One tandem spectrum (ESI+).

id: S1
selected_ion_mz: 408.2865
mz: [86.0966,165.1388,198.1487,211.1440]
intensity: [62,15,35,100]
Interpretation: Formula candidates: C22H38N3O4+ 0.75. The first would be C22H37N3O4 as [M+H]+. Assuming C22H38N3O4+: main product ions: 211.1440 C11H19N2O2+, 198.1487 C11H20NO2+, 165.1388 C10H17N2+, 86.0966 C5H12N+. Retention time: 681 s.

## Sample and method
Source: Pseudoalteromonas
Mass spectrometer: impact II
Preparation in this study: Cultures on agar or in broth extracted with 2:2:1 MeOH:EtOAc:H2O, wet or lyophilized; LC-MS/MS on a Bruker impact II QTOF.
Extract: Lyophilized
Medium: agar
Strain: Cnat-2-18
Title: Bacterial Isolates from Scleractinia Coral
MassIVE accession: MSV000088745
